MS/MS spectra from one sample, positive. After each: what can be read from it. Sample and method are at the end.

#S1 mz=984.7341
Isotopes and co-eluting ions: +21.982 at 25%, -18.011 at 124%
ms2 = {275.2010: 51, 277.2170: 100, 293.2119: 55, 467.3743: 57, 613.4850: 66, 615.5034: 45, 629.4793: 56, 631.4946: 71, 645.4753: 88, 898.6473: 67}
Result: Unknown. Retention time: 5.5 min. CE 35.

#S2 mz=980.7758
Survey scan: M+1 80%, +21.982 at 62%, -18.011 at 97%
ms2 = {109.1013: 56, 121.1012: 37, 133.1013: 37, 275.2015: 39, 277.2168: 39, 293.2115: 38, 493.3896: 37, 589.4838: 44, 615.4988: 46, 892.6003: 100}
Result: Low-mass fragments fit 109.1013 C8H13+. Retention time: 5.5 min. CE 35.

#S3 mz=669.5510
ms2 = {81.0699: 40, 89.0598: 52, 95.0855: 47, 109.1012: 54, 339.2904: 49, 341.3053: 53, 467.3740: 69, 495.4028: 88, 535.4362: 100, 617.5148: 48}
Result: Ion formula probably C39H74NO7+. Retention time: 5.6 min. CE 35.

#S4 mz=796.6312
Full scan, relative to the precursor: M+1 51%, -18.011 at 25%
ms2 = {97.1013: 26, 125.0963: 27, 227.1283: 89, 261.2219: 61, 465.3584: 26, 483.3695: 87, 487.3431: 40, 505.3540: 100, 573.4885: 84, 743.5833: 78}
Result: Ion formula probably C46H86NO9+. (p = 0.85). Retention time: 5.8 min. CE 35.

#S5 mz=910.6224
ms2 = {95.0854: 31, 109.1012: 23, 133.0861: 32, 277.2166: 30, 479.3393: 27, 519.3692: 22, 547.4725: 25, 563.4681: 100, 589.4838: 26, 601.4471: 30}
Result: Low-mass fragments fit 109.1012 C8H13+, 95.0854 C7H11+. The spectrum may be mixed. Retention time: 6.1 min. CE 35.

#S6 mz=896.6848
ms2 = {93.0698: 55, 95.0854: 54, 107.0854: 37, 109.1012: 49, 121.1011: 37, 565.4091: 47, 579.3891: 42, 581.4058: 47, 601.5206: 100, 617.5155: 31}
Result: Low-mass fragments fit 109.1012 C8H13+, 95.0854 C7H11+, 93.0698 C7H9+. Retention time: 6.1 min. CE 35.

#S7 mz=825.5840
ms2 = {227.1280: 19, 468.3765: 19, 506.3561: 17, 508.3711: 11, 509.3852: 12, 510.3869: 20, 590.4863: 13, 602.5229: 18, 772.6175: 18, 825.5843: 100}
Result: Not annotated. The spectrum may be mixed. Retention time: 6.2 min. CE 35.

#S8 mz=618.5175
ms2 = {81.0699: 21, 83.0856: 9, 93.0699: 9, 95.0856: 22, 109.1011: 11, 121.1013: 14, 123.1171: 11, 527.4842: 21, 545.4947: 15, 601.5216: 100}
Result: Ion formula probably C39H69O5+. What was isolated is the M+1 isotope of that ion. (p = 0.77). Retention time: 6.2 min. CE 35.

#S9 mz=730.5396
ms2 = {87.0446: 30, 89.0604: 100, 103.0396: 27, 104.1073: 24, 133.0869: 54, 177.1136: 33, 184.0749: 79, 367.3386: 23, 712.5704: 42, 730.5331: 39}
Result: Likely formula C40H76NO8P ([M+H]+, ion C40H77NO8P+). Likely class: Glycerophospholipids. (p = 0.88). Retention time: 6.4 min. CE 35.

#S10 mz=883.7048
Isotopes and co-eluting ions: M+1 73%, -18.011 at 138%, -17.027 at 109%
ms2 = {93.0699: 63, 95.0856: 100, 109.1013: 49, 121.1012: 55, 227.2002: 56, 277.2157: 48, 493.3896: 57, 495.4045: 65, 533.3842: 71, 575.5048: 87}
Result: Low-mass fragments fit 109.1013 C8H13+, 95.0856 C7H11+, 93.0699 C7H9+. Retention time: 6.5 min. CE 35.

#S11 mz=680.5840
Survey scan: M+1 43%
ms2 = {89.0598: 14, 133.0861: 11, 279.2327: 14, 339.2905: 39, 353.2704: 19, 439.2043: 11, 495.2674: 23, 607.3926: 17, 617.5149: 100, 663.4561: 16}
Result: Ion formula probably C41H78NO6+. Retention time: 6.5 min. CE 35.

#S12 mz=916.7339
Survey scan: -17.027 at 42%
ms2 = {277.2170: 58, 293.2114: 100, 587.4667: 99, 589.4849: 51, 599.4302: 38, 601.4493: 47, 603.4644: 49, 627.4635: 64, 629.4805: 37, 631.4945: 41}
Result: No confident match or formula. Retention time: 6.5 min. CE 35.

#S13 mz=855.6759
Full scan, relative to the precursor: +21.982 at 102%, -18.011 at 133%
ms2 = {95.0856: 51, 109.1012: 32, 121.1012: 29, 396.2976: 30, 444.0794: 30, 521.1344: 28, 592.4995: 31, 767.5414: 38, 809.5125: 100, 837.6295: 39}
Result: Low-mass fragments fit 109.1012 C8H13+, 95.0856 C7H11+. Retention time: 6.5 min. CE 35.

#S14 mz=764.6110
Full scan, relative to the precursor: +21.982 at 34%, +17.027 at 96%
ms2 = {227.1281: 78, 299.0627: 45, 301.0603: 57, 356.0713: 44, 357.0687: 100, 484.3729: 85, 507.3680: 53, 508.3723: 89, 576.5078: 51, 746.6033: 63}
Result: No confident match or formula. Retention time: 6.5 min. CE 35.

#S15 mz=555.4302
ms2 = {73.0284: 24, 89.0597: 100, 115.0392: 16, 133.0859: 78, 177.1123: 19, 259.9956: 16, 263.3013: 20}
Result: Low-mass fragments fit 115.0392 C5H7O3+, 89.0597 C4H9O2+, 73.0284 C3H5O2+. Retention time: 6.6 min. CE 35.

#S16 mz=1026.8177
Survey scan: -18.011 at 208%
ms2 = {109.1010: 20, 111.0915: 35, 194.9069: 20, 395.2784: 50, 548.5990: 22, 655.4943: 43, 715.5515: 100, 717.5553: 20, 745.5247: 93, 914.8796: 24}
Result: Low-mass fragments fit 111.0915 C6H11N2+, 109.1010 C8H13+. Retention time: 6.6 min. CE 35.

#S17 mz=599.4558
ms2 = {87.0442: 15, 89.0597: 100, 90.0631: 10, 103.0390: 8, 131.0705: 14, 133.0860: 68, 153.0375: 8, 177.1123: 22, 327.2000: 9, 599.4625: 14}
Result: Low-mass fragments fit 131.0705 C6H11O3+, 89.0597 C4H9O2+, 87.0442 C4H7O2+. Retention time: 6.9 min. CE 35.

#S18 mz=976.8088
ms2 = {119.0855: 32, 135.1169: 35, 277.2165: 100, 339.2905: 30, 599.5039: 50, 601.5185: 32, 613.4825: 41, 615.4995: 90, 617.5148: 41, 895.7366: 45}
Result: Low-mass fragments fit 119.0855 C9H11+. The spectrum may be mixed. Retention time: 6.9 min. CE 35.

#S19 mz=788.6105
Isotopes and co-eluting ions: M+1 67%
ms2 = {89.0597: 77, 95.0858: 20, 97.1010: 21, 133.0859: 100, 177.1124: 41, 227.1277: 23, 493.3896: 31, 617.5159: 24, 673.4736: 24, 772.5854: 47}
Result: [M+NH4]+ of C40H82O13; a weak lead is CCCCCCCCCCCCCCCCOCCOCCOCCOCCOCCOCCOCCOCCOCCOCCOCCOCCO or something close to it. (p = 0.50). Retention time: 7.1 min. CE 35.
Candidates for C40H82O13 [M+NH4]+, with the chance of each: CCCCCCCCCCCCCCCCOCCOCCOCCOCCOCCOCCOCCOCCOCCOCCOCCOCCO (34%); none of these (66%)

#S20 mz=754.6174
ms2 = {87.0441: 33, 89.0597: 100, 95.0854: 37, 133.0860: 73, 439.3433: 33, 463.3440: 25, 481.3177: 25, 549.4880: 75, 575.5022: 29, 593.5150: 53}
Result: Ion formula probably C44H84NO8+. A better scan would help confirm this. (p = 0.75). Retention time: 7.3 min. CE 35.

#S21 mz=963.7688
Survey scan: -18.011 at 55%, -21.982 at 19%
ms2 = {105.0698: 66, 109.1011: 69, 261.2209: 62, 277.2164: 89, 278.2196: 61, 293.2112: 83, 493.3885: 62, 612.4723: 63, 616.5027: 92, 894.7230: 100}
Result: Low-mass fragments fit 109.1011 C8H13+, 105.0698 C8H9+. Retention time: 7.4 min. CE 35.

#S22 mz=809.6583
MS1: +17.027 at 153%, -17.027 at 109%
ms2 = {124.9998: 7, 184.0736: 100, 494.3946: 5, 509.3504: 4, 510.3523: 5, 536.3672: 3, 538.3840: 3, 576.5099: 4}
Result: Probably SM 42:4;O2, C47H89N2O6P, as [M+H]+. (p = 0.88). Retention time: 7.7 min. CE 35.

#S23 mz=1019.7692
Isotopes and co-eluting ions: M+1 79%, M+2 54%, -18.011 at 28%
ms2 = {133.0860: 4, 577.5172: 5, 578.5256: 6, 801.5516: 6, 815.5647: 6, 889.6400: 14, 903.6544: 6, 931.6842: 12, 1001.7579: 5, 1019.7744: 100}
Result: Losses from the precursor: H2O to 1001.7579. Retention time: 7.8 min. CE 35.

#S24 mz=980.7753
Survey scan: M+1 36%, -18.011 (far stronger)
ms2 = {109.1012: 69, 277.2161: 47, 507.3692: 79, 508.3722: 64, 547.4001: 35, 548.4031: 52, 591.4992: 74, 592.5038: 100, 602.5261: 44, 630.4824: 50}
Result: Low-mass fragments fit 109.1012 C8H13+. Retention time: 8.0 min. CE 35.

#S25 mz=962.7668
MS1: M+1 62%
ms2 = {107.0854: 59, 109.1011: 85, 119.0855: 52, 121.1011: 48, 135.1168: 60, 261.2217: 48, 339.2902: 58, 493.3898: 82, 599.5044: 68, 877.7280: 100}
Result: Low-mass fragments fit 119.0855 C9H11+, 109.1011 C8H13+, 107.0854 C8H11+. Retention time: 8.0 min. CE 35.

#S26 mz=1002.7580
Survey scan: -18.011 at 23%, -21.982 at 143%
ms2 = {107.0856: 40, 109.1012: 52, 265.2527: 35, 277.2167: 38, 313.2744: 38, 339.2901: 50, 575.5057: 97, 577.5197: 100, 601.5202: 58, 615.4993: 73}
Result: Low-mass fragments fit 109.1012 C8H13+, 107.0856 C8H11+. Retention time: 8.1 min. CE 35.

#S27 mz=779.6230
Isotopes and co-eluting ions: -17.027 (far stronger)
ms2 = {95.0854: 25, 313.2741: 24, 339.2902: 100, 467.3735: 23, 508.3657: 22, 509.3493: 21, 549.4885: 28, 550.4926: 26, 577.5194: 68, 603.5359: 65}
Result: Low-mass fragments fit 95.0854 C7H11+. Retention time: 8.2 min. CE 35.

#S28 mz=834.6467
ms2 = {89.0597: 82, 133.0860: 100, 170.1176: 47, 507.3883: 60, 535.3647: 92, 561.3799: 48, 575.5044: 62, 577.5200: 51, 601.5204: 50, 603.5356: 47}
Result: Low-mass fragments fit 170.1176 C9H16NO2+, 89.0597 C4H9O2+. Retention time: 8.2 min. CE 35.

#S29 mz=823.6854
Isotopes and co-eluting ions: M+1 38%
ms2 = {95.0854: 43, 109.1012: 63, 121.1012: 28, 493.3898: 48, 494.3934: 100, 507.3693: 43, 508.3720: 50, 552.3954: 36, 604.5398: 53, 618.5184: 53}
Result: Low-mass fragments fit 109.1012 C8H13+, 95.0854 C7H11+. Retention time: 8.2 min. CE 35.

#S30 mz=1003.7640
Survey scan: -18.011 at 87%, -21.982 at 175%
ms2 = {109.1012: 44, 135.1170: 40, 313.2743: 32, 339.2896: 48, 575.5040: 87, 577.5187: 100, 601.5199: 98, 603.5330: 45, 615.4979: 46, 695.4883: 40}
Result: Low-mass fragments fit 109.1012 C8H13+. Retention time: 8.3 min. CE 35.

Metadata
Organism or sample type: Homo sapiens
MS platform: Obitrap ID-X Tribrid
Study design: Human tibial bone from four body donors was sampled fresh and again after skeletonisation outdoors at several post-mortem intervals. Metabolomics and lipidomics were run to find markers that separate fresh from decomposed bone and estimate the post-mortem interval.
This injection: material: tibial bone; method: reversed-phase C18, positive ESI, lipidomics; decomposition stage: Fresh; time: 2-10 days (fresh, pre-placement); clinical group: deceased body donor
Project: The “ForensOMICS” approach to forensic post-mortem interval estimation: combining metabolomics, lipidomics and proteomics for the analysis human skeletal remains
